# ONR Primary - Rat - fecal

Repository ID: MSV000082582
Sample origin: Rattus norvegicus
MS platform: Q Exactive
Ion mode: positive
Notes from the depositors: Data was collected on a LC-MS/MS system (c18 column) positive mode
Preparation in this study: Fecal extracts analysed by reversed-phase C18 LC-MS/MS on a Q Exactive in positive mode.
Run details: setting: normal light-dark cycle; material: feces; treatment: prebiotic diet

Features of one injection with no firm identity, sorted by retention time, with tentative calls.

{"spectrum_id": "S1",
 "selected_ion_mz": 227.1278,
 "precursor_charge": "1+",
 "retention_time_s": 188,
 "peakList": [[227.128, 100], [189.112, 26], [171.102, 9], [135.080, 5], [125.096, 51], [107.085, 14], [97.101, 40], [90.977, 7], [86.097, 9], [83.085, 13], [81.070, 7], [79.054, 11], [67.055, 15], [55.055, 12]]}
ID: Neutral losses: C6H10O4 to 81.070. Low-mass fragments fit 171.102 C9H15O3+, 135.080 C9H11O+, 125.096 C8H13O+, 107.085 C8H11+, 97.101 C7H13+, 86.097 C5H12N+, 83.085 C6H11+, 81.070 C6H9+, 79.054 C6H7+, 67.055 C5H7+, 55.055 C4H7+.

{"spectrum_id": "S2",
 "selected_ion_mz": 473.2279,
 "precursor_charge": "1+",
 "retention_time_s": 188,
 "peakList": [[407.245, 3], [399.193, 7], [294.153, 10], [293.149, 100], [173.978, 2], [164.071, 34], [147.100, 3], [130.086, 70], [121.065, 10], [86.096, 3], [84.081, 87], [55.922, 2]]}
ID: Ranked ion formulas (unconfirmed): C25H33N2O7+ (81% of fragment height). Assuming C25H33N2O7+: fragments: 399.193 C22H27N2O5+, 293.149 C15H21N2O4+, 164.071 C9H10NO2+, 130.086 C6H12NO2+, 121.065 C8H9O+, 84.081 C5H10N+.

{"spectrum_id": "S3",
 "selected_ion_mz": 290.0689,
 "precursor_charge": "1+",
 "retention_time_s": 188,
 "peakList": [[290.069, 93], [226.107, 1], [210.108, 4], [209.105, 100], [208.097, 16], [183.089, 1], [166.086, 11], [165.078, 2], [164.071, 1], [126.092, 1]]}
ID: Ranked ion formulas (unconfirmed): C11H16NO6S+ (92% of fragment height). Top candidate: [M+H]+ of C11H15NO6S. Assuming C11H16NO6S+: assigned ions: 208.097 C11H14NO3+, 166.086 C9H12NO2+.

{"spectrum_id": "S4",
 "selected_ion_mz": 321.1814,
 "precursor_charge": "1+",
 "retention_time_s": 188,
 "peakList": [[321.181, 65, "C17H25N2O4+ (precursor)"], [303.169, 5], [276.160, 3], [197.100, 5], [196.097, 100, "C10H14NO3+"], [180.103, 3], [178.086, 22, "C10H12NO2+"], [150.091, 4, "C9H12NO+"], [136.076, 2], [126.091, 36, "C7H12NO+"], [124.076, 3], [108.081, 4, "C7H10N+"], [83.086, 20, "C6H11+"], [55.055, 9, "C4H7+"]]}
ID: Ion formula probably C17H25N2O4+. Estimated probability 0.81.

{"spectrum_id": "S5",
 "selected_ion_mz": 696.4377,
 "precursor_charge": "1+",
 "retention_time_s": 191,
 "peakList": [[569.507, 5], [567.912, 5], [177.113, 7, "C8H17O4+"], [133.086, 54, "C6H13O3+"], [89.060, 100, "C4H9O2+"], [87.044, 18, "C4H7O2+"], [50.051, 3]]}
ID: [M+NH4]+ of C30H62O16, probably HO-PEG15-OH, OCCOCCOCCOCCOCCOCCOCCOCCOCCOCCOCCOCCOCCOCCOCCO. Estimated probability 0.89.
Structure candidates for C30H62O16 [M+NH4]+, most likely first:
- HO-PEG15-OH, OCCOCCOCCOCCOCCOCCOCCOCCOCCOCCOCCOCCOCCOCCOCCO: 89%
- something else: 11%

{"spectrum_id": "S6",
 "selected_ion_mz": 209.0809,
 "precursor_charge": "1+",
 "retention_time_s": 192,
 "peakList": [[209.081, 68, "C11H13O4+ (precursor)"], [191.070, 58, "C11H11O3+ (H2O lost)"], [177.055, 100, "C10H9O3+ (CH4O lost)"], [153.055, 17, "C8H9O3+ (C3H4O lost)"], [149.060, 55, "C9H9O2+ (C2H4O2 lost)"], [145.028, 46, "C9H5O2+ (C2H8O2 lost)"], [143.997, 18], [131.049, 23, "C9H7O+ (C2H6O3 lost)"], [125.986, 14], [121.065, 34, "C8H9O+ (C3H4O3 lost)"], [103.054, 20, "C8H7+"], [93.070, 14, "C7H9+"], [84.960, 78], [55.018, 90, "C3H3O+"]]}
ID: Likely Sinapaldehyde, COc1cc(C=CC=O)cc(OC)c1O or a close isomer (C11H12O4, [M+H]+). Estimated probability 0.82.
Structure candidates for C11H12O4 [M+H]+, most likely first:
- Sinapaldehyde, COc1cc(C=CC=O)cc(OC)c1O: 48%
- COc1cc(C2(C=O)CC2)cc(O)c1O: 8%
- something else: 44%

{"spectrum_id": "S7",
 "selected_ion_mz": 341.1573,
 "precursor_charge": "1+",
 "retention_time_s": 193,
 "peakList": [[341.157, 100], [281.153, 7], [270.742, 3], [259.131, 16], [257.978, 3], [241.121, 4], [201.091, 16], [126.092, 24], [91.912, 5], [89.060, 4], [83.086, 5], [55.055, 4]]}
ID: Low-mass fragments fit 126.092 C7H12NO+, 89.060 C4H9O2+, 83.086 C6H11+, 55.055 C4H7+.

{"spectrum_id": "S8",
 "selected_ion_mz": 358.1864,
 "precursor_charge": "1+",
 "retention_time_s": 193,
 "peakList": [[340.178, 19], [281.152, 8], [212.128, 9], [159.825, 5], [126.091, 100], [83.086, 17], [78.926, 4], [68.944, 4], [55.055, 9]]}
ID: Ranked ion formulas (unconfirmed): C17H28NO7+ (60% of fragment height). Assuming C17H28NO7+: peaks explained: 212.128 C11H18NO3+, 126.091 C7H12NO+, 83.086 C6H11+, 55.055 C4H7+.

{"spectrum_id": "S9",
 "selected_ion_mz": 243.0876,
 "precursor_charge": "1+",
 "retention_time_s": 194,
 "peakList": [[243.088, 100, "C12H11N4O2+ (precursor)"], [218.094, 1], [216.077, 17, "C11H10N3O2+ (HCN lost)"], [200.082, 2, "C11H10N3O+ (HNCO lost)"], [198.066, 2, "C11H8N3O+ (CH3NO lost)"], [187.112, 1], [186.103, 1], [172.087, 16, "C10H10N3+ (C2HNO2 lost)"], [164.083, 2], [151.039, 2], [137.060, 4, "C8H9O2+"], [105.034, 18, "C7H5O+"], [91.054, 14, "C7H7+"], [81.070, 1]]}
ID: [M+H]+ of C12H10N4O2; a weak lead is lumichrome, Cc1cc2nc3[nH]c(=O)[nH]c(=O)c3nc2cc1C or something close to it. Likely class: Pteridines and derivatives. Estimated probability 0.58.
Structure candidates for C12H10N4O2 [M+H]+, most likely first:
- lumichrome, Cc1cc2nc3[nH]c(=O)[nH]c(=O)c3nc2cc1C: 43%
- 6,9-dimethyl-1H-benzo[g]pteridine-2,4-dione, Cc1ccc(C)c2nc3c(=O)[nH]c(=O)[nH]c3nc12: 10%
- Cc1cc2nc3[nH]c(=O)c(=O)[nH]c3nc2cc1C: 7%
- 8,9-dimethyl-1H-benzo[g]pteridine-2,4-dione, Cc1ccc2nc3c(=O)[nH]c(=O)[nH]c3nc2c1C: 7%
- 1,8-dimethylbenzo[g]pteridine-2,4-dione, Cc1ccc2nc3c(=O)[nH]c(=O)n(C)c3nc2c1: 4%
- something else: 29%

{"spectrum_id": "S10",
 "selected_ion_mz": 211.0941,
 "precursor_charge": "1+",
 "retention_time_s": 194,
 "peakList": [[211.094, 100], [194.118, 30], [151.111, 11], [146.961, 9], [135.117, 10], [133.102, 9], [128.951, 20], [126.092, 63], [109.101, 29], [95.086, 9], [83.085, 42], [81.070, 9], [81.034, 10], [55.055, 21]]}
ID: Ion formula probably C9H16NaO4+.

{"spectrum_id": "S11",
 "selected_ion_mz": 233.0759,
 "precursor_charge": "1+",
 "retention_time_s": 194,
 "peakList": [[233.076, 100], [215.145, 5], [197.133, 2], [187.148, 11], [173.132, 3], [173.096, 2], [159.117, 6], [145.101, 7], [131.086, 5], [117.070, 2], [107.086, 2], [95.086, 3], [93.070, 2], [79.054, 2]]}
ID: Low-mass fragments fit 145.101 C11H13+, 131.086 C10H11+, 117.070 C9H9+, 107.086 C8H11+, 93.070 C7H9+, 79.054 C6H7+.

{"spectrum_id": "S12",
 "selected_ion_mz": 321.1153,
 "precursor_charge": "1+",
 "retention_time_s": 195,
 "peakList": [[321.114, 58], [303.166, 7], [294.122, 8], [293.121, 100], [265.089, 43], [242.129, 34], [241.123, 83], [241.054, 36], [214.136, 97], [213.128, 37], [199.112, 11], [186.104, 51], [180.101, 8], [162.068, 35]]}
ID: Neutral losses: CO to 293.121. Ranked ion formulas (unconfirmed): C17H21O4S+ (72% of fragment height). Top candidate: [M+H]+ of C17H20O4S. Assuming C17H21O4S+: fragment formulas: 293.121 C16H21O3S+, 265.089 C14H17O3S+, 241.123 C16H17O2+, 241.054 C11H13O4S+, 213.128 C15H17O+, 199.112 C14H15O+.

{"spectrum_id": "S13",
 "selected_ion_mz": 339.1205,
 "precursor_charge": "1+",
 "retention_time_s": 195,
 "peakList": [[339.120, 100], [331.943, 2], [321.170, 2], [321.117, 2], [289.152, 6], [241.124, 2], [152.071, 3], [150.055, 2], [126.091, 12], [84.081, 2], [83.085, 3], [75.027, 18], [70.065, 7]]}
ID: Low-mass fragments fit 152.071 C8H10NO2+, 126.091 C7H12NO+, 84.081 C5H10N+, 83.085 C6H11+, 70.065 C4H8N+. Ranked ion formulas (unconfirmed): C12H23N2O7S+ (68% of fragment height).

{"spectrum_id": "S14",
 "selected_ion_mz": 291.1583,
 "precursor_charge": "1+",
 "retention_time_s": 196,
 "peakList": [[291.160, 100, "C17H23O4+ (precursor)"], [273.148, 25, "C17H21O3+ (H2O lost)"], [245.154, 69, "C16H21O2+ (CH2O2 lost)"], [227.143, 81, "C16H19O+ (CH2O2 + H2O lost)"], [227.059, 19], [209.133, 9, "C16H17+ (CH6O4 lost)"], [185.133, 18, "C14H17+"], [166.086, 41], [135.080, 8, "C9H11O+"], [126.091, 92], [121.065, 8, "C8H9O+"], [105.070, 8, "C8H9+"], [83.086, 55, "C6H11+"], [55.055, 26, "C4H7+"]]}
ID: Ion formula probably C17H23O4+. Estimated probability 0.80.

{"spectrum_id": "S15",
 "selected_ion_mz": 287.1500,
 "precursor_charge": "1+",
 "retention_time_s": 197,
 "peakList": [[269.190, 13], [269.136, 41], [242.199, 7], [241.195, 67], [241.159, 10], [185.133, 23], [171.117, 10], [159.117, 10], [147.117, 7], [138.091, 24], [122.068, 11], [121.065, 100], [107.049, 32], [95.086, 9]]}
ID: Low-mass fragments fit 159.117 C12H15+, 147.117 C11H15+, 138.091 C8H12NO+, 121.065 C8H9O+, 107.049 C7H7O+, 95.086 C7H11+.

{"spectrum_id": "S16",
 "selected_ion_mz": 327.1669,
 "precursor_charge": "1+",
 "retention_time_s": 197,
 "peakList": [[327.167, 25, "C17H24N2NaO3+ (precursor)"], [203.087, 4], [202.084, 100, "C10H13NNaO2+"], [184.074, 4, "C10H11NNaO+"], [148.073, 32, "C7H11NNaO+"], [95.085, 2]]}
ID: Ion formula probably C17H24N2NaO3+. Estimated probability 0.69.

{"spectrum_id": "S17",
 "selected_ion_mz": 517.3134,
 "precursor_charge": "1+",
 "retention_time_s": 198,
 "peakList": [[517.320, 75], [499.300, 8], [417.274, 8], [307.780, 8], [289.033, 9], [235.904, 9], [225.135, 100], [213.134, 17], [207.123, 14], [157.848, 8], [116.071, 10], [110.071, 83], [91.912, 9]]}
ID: Low-mass fragments fit 116.071 C5H10NO2+, 110.071 C5H8N3+. Ranked ion formulas (unconfirmed): C26H41N6O5+ (65% of fragment height).

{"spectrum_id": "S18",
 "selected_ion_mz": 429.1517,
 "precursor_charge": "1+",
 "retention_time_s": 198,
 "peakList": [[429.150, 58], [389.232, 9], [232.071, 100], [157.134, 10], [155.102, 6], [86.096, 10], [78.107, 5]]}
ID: Low-mass fragments fit 157.134 C8H17N2O+, 86.096 C5H12N+. Ranked ion formulas (unconfirmed): C19H21N6O6+ (68% of fragment height).

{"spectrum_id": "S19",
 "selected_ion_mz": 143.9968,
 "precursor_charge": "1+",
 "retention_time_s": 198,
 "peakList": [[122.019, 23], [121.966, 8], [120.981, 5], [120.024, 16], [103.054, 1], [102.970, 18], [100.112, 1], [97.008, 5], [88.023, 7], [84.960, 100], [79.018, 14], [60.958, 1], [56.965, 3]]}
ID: Reads as inorganic or metal-containing ion. A better scan would help confirm this. Estimated probability 0.78.

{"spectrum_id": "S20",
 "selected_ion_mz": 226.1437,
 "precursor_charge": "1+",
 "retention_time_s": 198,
 "peakList": [[194.118, 100, "C11H16NO2+ (CH4O lost)"], [179.107, 9, "C11H15O2+ (CH5NO lost)"], [166.123, 27, "C10H16NO+ (C2H4O2 lost)"], [162.007, 13], [143.997, 7], [138.128, 12, "C9H16N+ (C3H4O3 lost)"], [124.112, 6, "C8H14N+"], [98.060, 7, "C5H8NO+"], [91.912, 8], [90.977, 22], [84.960, 13], [64.893, 5], [55.055, 5, "C4H7+"]]}
ID: C12H20NO3+; most likely C12H19NO3 as [M+H]+. No structure assigned. Estimated probability 0.80.

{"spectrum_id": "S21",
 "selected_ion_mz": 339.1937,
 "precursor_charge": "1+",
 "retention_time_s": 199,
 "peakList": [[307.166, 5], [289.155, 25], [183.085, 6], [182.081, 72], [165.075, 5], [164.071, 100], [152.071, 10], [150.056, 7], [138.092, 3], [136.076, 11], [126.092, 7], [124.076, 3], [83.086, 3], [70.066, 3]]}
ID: Ion formula probably C20H28NaO3+. This ion alone may not settle the call. Some main peaks are unassigned, so the spectrum may be mixed.

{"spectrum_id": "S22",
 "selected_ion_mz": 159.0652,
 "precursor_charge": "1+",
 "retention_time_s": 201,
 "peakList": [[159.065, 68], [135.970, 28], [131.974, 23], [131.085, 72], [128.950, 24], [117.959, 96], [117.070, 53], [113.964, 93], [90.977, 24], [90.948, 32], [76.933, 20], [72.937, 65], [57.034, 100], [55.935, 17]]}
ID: Ion formula probably C7H11O4+. A better scan would help confirm this.

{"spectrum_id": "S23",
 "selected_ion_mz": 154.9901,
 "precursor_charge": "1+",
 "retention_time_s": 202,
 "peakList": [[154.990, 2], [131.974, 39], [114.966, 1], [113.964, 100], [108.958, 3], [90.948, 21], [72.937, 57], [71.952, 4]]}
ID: Reads as inorganic or metal-containing ion. Estimated probability 0.80.

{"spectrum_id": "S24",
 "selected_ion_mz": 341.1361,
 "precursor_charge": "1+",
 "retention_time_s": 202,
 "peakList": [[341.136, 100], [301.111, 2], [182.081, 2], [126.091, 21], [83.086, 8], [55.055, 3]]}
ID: Low-mass fragments fit 126.091 C7H12NO+, 83.086 C6H11+, 55.055 C4H7+.

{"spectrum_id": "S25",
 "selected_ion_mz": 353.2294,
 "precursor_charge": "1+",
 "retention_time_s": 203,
 "peakList": [[353.230, 100, "C18H34NaO5+ (precursor)"], [335.219, 15, "C18H32NaO4+ (H2O lost)"], [313.133, 2], [309.180, 2], [271.206, 2], [158.106, 2], [157.017, 2]]}
ID: Ion formula probably C18H34NaO5+. Estimated probability 0.51.

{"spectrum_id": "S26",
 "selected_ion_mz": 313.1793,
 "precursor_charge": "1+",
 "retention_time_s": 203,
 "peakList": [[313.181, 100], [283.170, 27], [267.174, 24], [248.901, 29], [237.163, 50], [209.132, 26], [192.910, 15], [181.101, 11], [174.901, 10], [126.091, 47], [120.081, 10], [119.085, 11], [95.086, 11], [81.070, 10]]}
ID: Neutral losses: CH2O to 283.170, CH2O2 to 267.174. Low-mass fragments fit 126.091 C7H12NO+, 120.081 C8H10N+, 119.085 C9H11+, 95.086 C7H11+, 81.070 C6H9+.

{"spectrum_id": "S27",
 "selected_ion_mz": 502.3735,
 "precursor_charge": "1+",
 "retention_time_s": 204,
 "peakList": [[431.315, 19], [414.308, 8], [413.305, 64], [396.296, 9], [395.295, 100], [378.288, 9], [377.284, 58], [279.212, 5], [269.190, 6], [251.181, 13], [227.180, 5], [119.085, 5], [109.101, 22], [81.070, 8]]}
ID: C27H52NO7+; most likely C27H48O7 as [M+NH4]+. No structure assigned. Some main peaks are unassigned, so the spectrum may be mixed.

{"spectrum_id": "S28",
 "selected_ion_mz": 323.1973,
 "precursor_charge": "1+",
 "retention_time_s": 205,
 "peakList": [[305.181, 4], [245.162, 2], [235.126, 2], [193.001, 2], [180.103, 18, "C10H14NO2+"], [169.106, 5], [168.102, 100, "C9H14NO2+"], [166.087, 10, "C9H12NO2+"], [156.102, 5, "C8H14NO2+"], [150.092, 8, "C9H12NO+"], [138.092, 3], [108.081, 79, "C7H10N+"], [95.086, 4, "C7H11+"]]}
ID: Ion formula probably C17H27N2O4+. Estimated probability 0.64.

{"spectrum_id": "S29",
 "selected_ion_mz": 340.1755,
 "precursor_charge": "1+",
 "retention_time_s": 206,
 "peakList": [[340.176, 17, "C17H26NO6+ (precursor)"], [241.122, 1], [239.174, 1], [212.129, 4, "C11H18NO3+"], [194.118, 2], [182.081, 5, "C9H12NO3+"], [165.073, 1], [164.071, 7, "C9H10NO2+"], [127.095, 2], [126.091, 100, "C7H12NO+"], [113.060, 1], [91.912, 1], [83.086, 44, "C6H11+"], [55.055, 15, "C4H7+"]]}
ID: Ion formula probably C17H26NO6+. A better scan would help confirm this. Estimated probability 0.79.
